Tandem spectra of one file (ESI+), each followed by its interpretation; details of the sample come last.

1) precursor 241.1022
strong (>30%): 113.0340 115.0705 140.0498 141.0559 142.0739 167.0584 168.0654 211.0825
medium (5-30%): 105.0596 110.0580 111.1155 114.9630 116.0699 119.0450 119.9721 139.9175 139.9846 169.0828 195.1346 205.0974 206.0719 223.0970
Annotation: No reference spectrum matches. No formula scored well. Fragments with one fitting formula: 116.0699 C5H10NO2+, 111.1155 C8H15+. Eluted at 12.9 min.

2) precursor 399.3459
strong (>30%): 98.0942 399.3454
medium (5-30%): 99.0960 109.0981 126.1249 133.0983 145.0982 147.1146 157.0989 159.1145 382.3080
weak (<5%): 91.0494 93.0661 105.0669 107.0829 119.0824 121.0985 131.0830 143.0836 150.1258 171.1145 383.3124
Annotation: Best ion formula, uncertain: C27H44NO+. The selected precursor is its M+1 isotope peak. Eluted at 13.0 min.

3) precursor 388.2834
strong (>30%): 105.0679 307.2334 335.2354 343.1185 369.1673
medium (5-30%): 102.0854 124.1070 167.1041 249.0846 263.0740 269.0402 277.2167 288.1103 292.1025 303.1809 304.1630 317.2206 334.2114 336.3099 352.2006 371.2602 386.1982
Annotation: Best ion formula, uncertain: C24H38NO3+. Eluted at 13.1 min.

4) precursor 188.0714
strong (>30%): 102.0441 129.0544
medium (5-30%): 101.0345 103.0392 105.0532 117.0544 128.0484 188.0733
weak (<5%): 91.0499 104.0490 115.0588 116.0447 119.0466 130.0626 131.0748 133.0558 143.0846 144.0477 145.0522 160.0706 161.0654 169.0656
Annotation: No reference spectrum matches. No formula scored well. Mass differences fit C2H4O2 to 128.0484. Eluted at 13.1 min.

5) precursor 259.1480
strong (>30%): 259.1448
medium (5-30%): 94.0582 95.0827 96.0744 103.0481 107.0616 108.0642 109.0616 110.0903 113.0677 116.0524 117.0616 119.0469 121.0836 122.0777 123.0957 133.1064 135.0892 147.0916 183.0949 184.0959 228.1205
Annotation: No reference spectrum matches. No formula scored well. Fragments with one fitting formula: 121.0836 C5H13O3+, 108.0642 C3H10NO3+, 103.0481 C3H7N2O2+. Eluted at 13.2 min.

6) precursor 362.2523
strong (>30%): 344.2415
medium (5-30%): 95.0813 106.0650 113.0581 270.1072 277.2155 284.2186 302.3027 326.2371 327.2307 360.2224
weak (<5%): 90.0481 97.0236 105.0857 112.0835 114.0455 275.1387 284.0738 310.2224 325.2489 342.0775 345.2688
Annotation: Best ion formula, uncertain: C18H36NO6+. The call may need more than this one scan. Eluted at 13.3 min.
Ranked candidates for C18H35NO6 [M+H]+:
  0.10 O=C(O)CNC(=O)CCCCCCCC(O)C(O)CCCCCCO (in silico)
  0.90 none of these
Assigned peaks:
  106.0650 C7H8N+
  113.0581 C6H9O2+
  284.2186 C16H30NO3+
  344.2415 C18H34NO5+

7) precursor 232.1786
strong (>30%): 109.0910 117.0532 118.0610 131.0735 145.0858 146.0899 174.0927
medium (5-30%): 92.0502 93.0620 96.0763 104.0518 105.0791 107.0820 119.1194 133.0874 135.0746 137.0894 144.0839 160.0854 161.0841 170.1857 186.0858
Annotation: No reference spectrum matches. No formula scored well. Eluted at 13.4 min.

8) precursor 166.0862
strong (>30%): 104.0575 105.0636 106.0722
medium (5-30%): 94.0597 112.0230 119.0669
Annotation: Best ion formula, uncertain: C9H12NO2+. This scan alone may not settle the call. Much of the strong signal is not assigned to this ion. Eluted at 13.4 min.

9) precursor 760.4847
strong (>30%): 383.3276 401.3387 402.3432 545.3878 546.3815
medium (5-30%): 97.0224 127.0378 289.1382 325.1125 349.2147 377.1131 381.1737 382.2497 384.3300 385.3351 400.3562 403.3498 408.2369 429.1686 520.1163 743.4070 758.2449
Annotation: Best ion formula, uncertain: C39H70NO13+. Eluted at 13.4 min.
Assigned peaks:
  127.0378 C6H7O3+
  325.1125 C12H21O10+
  349.2147 C24H29O2+
  381.1737 C16H29O10+
  382.2497 C28H32N+
  383.3276 C27H43O+
  400.3562 C27H46NO+
  401.3387 C27H45O2+
  408.2369 C22H34NO6+
  429.1686 C20H29O10+

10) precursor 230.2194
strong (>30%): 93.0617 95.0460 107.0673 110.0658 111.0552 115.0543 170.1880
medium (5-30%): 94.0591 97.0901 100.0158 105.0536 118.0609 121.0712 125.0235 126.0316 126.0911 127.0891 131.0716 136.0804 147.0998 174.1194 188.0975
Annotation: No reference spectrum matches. No formula scored well. Fragments with one fitting formula: 170.1880 C11H24N+. Eluted at 13.4 min.

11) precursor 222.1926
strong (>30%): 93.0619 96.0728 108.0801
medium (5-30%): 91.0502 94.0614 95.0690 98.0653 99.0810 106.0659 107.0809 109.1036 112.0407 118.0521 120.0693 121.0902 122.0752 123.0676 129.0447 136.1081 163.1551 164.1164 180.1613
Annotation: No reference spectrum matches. No formula scored well. Fragments with one fitting formula: 163.1551 C6H19N4O+. Eluted at 13.5 min.

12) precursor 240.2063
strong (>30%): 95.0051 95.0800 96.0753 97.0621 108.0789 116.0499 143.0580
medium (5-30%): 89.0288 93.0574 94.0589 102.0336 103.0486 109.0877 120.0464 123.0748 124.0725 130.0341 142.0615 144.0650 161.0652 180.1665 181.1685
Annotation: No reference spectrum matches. No formula scored well. Eluted at 13.5 min.

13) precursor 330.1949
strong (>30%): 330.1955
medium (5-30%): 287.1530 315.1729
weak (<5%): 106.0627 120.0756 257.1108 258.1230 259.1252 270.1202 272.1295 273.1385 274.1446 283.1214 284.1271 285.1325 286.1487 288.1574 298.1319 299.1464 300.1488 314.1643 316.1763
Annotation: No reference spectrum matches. Formula candidates: C22H24N3+ (61% of fragment height). Eluted at 13.5 min.

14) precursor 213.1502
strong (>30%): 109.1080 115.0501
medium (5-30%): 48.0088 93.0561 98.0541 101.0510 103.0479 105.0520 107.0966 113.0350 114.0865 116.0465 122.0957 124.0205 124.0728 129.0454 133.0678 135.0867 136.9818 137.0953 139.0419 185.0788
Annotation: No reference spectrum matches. No formula scored well. Eluted at 13.6 min.

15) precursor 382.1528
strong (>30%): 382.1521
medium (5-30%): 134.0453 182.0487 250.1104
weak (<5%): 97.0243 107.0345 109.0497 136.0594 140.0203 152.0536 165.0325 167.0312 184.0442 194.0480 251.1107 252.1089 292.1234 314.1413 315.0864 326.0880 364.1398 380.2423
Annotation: [M+H]+ of C16H23N5O4S, probably CSc1nc(NCC=C(C)C)c2ncn(C3OC(CO)C(O)C3O)c2n1. Class: Purine nucleosides. Eluted at 13.7 min.
Ranked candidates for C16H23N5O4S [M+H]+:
  0.71 CSc1nc(NCC=C(C)C)c2ncn(C3OC(CO)C(O)C3O)c2n1
  0.29 none of these
Assigned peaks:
  184.0442 C5H6N5O3+
  250.1104 C11H16N5S+ (*n1cnc2c(NCC=C(C)C)nc(SC)nc21)
  292.1234 C13H18N5OS+
  326.0880 C12H16N5O4S+ (*CNc1nc(SC)nc2c1ncn2C1OC(CO)C(O)C1O)
  364.1398 C16H22N5O3S+
  382.1521 C16H24N5O4S+ precursor

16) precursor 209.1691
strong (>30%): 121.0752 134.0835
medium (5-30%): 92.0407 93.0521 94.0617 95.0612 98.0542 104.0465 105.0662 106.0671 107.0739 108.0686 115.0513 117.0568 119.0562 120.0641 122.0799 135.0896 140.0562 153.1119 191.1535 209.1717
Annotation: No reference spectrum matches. No formula scored well. Eluted at 13.7 min.

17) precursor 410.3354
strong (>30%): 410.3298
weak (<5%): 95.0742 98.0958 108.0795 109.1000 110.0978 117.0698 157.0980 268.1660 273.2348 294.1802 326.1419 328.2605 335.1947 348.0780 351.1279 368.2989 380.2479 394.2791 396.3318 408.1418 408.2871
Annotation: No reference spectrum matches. No formula scored well. Fragments with one fitting formula: 110.0978 C7H12N+, 98.0958 C6H12N+. Eluted at 13.7 min.

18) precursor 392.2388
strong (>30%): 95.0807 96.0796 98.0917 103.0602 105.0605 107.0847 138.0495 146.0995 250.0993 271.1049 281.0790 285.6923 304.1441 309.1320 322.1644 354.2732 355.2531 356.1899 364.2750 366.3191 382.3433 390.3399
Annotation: Best ion formula, uncertain: C20H35NNaO5+. Another ion of the same compound would help confirm this. Eluted at 13.8 min.

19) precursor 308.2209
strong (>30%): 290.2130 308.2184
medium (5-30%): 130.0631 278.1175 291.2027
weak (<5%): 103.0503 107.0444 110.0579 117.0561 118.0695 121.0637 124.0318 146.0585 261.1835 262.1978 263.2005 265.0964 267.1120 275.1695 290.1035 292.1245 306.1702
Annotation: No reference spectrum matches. No formula scored well. Mass differences fit CH3NO to 263.2005. Eluted at 13.8 min.

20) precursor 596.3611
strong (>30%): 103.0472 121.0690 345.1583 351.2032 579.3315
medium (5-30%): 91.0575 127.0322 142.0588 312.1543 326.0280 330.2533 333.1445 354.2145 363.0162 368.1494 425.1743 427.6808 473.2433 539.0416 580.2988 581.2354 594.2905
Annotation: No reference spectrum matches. No formula scored well. Mass differences fit NH3 to 579.3315. Fragments with one fitting formula: 142.0588 C5H8N3O2+. Eluted at 13.8 min.

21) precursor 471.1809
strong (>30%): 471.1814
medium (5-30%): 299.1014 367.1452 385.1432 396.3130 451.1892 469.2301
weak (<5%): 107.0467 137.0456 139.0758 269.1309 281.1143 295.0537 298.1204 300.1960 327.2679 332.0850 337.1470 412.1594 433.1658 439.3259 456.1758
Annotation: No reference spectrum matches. No formula scored well. Eluted at 13.9 min.

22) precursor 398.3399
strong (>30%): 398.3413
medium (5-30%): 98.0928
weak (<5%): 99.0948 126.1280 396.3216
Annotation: The ion is C27H44NO+. This scan alone may not settle the call. Eluted at 13.9 min.

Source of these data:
Species: Bacteria (unidentified marine isolate)
Acquired on: micrOTOF-Q II
Study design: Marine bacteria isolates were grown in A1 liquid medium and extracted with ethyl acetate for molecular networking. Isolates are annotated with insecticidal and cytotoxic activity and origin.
Sample metadata: material: bacterial culture extract; extract: ethyl acetate; medium: A1 liquid medium; method: C18 reverse phase, ESI positive, micrOTOF-Q II; insecticidal activity class: C
Project: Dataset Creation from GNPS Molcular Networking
Keywords: Marine, Bacteria
Accession: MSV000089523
